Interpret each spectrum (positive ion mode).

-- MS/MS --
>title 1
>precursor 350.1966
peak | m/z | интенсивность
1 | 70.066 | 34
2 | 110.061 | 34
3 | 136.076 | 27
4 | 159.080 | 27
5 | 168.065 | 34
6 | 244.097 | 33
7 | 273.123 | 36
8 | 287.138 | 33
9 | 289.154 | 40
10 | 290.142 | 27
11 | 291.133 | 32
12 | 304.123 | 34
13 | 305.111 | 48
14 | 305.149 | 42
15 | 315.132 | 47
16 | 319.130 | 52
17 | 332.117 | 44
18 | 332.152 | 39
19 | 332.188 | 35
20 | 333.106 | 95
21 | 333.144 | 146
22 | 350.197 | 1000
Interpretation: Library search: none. No confident formula. Precursor loses H2O to 332.188. Fragments with one fitting formula: 136.076 C8H10NO+, 110.061 C6H8NO+, 70.066 C4H8N+. It comes off at 3.4 min.

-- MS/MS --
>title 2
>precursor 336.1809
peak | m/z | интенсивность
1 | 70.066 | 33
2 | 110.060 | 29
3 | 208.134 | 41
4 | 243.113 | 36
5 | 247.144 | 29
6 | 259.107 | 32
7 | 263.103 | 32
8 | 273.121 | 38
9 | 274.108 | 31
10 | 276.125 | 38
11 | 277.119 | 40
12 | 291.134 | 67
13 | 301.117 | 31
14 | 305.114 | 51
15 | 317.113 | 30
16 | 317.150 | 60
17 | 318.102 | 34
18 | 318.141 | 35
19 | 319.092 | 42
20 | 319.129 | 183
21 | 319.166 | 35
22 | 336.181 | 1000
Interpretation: Best ion formula, uncertain: C18H26NO5+. This spectrum alone may not be enough to confirm it. It comes off at 3.4 min.

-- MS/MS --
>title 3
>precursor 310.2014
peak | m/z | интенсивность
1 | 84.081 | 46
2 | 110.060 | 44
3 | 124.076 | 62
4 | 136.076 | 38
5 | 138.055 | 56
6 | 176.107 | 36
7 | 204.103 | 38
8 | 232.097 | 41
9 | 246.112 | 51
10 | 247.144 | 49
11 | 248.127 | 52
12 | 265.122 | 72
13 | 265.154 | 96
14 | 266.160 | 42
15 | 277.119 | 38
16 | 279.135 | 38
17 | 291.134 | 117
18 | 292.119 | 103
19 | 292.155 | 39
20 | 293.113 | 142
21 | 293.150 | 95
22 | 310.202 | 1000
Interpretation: Best ion formula, uncertain: C17H28NO4+. This spectrum alone may not be enough to confirm it. It comes off at 3.4 min.

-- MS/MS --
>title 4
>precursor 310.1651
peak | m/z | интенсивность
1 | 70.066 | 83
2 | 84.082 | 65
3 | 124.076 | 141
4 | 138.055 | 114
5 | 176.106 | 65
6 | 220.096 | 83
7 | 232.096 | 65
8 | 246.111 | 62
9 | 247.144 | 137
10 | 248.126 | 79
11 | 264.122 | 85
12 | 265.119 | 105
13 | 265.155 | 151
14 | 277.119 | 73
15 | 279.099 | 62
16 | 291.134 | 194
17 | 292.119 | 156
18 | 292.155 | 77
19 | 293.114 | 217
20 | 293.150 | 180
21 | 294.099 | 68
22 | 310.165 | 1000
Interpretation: Reads as metal adduct ion. (p = 0.65). It comes off at 3.4 min.

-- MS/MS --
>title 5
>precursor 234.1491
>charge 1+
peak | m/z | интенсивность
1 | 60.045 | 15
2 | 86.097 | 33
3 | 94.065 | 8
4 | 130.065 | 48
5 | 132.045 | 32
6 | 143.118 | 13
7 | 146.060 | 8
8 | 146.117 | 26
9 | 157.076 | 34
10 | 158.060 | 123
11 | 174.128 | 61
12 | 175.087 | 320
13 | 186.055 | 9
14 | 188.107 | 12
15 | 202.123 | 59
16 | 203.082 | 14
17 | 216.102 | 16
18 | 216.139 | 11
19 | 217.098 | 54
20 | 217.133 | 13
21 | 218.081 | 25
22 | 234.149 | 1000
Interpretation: Best ion formula, uncertain: C14H20NO2+. It comes off at 3.4 min.

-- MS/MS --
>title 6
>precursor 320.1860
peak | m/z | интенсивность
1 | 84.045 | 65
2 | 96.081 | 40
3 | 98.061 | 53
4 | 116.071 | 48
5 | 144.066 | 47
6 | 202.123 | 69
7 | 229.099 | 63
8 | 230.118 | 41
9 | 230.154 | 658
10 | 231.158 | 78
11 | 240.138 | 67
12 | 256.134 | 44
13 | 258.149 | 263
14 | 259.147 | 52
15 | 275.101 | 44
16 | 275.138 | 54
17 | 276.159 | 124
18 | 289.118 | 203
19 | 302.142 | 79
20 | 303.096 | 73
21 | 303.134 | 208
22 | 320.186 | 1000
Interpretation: Best ion formula, uncertain: C18H26NO4+. (p = 0.75). It comes off at 3.3 min.
Fragment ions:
m/z 84.045 C4H6NO+
m/z 96.081 C6H10N+
m/z 98.061 C5H8NO+
m/z 116.071 C5H10NO2+
m/z 144.066 C6H10NO3+
m/z 202.123 C13H16NO+
m/z 230.118 C14H16NO2+
m/z 230.154 C15H20NO+
m/z 240.138 C16H18NO+
m/z 256.134 C16H18NO2+
m/z 258.149 C16H20NO2+
m/z 276.159 C16H22NO3+
m/z 320.186 C18H26NO4+ (precursor)

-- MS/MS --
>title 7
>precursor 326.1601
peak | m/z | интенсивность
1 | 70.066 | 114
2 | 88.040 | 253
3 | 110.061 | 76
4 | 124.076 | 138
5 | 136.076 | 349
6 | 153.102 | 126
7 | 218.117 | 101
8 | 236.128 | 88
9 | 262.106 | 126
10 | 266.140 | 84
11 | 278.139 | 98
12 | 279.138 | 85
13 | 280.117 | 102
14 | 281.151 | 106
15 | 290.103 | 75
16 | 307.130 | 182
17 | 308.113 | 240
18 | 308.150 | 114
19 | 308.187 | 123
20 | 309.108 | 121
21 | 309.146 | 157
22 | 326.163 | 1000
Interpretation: Best ion formula, uncertain: C16H24NO6+. (p = 0.88). It comes off at 3.4 min.
Fragment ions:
m/z 70.066 C4H8N+
m/z 88.040 C3H6NO2+
m/z 110.061 C6H8NO+
m/z 124.076 C7H10NO+
m/z 136.076 C8H10NO+
m/z 266.140 C14H20NO4+
m/z 278.139 C15H20NO4+
m/z 308.150 C16H22NO5+
m/z 326.163 C16H24NO6+ (precursor)

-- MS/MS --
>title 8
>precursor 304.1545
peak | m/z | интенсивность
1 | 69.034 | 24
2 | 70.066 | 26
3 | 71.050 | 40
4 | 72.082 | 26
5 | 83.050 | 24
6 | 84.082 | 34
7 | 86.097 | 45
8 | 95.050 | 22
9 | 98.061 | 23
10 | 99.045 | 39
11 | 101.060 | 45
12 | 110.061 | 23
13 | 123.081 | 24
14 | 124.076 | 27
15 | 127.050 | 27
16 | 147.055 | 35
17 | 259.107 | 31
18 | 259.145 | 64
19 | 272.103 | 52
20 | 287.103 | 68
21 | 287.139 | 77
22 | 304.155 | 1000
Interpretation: C17H22NO4+; most likely C17H21NO4 as [M+H]+. No structure assigned. A better scan would help confirm this. (p = 0.74). It comes off at 3.4 min.
Fragment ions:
m/z 69.034 C4H5O+
m/z 70.066 C4H8N+
m/z 71.050 C4H7O+
m/z 72.082 C4H10N+
m/z 83.050 C5H7O+
m/z 84.082 C5H10N+
m/z 86.097 C5H12N+
m/z 95.050 C6H7O+
m/z 98.061 C5H8NO+
m/z 99.045 C5H7O2+
m/z 101.060 C5H9O2+
m/z 110.061 C6H8NO+
m/z 124.076 C7H10NO+
m/z 304.155 C17H22NO4+ (precursor)

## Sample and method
Listed for the study as a whole: Synechococcus, environmental samples
MS platform: Q Exactive
This injection: method: Pos mode, MS2
Data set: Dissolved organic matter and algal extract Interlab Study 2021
